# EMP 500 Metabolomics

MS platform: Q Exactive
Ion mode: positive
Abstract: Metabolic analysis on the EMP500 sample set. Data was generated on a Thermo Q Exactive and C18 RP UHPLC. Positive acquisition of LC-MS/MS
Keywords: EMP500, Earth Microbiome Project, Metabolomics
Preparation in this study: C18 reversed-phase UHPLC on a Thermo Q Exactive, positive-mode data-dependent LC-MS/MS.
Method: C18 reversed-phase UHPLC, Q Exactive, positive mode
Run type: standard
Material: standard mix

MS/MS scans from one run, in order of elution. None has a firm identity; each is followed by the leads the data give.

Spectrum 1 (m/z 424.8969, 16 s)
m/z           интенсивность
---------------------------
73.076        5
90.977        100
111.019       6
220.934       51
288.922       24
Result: Likely inorganic or metal-containing ion. A better scan would help confirm this. (p = 0.76)

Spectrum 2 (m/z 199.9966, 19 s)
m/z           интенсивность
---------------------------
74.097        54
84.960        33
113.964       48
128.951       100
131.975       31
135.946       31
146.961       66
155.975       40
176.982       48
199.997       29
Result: Likely inorganic or metal-containing ion. (p = 0.80)

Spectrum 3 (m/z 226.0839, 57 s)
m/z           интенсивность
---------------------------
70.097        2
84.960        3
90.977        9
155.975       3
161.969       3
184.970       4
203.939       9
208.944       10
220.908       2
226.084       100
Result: Best ion formula, uncertain: C12H13NNaO2+. This ion alone may not settle the call.

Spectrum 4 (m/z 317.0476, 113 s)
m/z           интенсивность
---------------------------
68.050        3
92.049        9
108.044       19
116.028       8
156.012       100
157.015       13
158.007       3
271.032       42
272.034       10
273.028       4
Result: By mass alone: 92.049 C6H6N+. Tentative formulas, best first: C16H11ClFN2O2+ (88% of fragment height).

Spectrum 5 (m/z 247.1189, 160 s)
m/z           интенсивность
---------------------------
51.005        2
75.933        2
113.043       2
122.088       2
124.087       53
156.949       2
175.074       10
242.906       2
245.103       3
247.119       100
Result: Best ion formula, uncertain: C12H15N4O2+. (p = 0.52).
Fragment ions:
- 124.087: C6H10N3+
- 175.074: C9H9N3O+•
- 247.119: precursor
Possible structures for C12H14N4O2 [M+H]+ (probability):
- Cc1cc(C)nc(NC(=O)Cc2cc(C)on2)n1 (0.11)
- something else (0.89)

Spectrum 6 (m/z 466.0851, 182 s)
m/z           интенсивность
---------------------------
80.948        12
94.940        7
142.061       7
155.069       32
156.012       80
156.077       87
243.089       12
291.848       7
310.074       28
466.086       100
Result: [M+H]+ of C18H19N5O6S2, probably COc1cc(NS(=O)(=O)c2ccc(NS(=O)(=O)c3ccc(N)cc3)cc2)nc(OC)n1. Likely class: Benzene and substituted derivatives. (p = 0.72).
Fragment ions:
- 142.061: C5H8N3O2+
- 156.012: C6H6NO2S+
- 156.077: C6H10N3O2+
- 310.074: C14H16NO5S+
- 466.086: precursor
Possible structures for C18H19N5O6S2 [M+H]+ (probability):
- COc1cc(NS(=O)(=O)c2ccc(NS(=O)(=O)c3ccc(N)cc3)cc2)nc(OC)n1 (0.72)
- something else (0.28)

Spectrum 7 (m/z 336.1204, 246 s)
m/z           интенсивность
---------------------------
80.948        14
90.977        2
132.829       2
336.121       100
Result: Composition C18H19NNaO4+; not identified further. This ion alone may not settle the call.

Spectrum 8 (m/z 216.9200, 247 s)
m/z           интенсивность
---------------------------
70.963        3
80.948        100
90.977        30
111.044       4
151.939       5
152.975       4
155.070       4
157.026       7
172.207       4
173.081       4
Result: Likely inorganic or metal-containing ion. (p = 0.80)

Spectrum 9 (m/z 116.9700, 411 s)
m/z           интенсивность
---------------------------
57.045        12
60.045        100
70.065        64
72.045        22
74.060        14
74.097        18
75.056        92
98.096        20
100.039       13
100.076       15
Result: Not annotated.
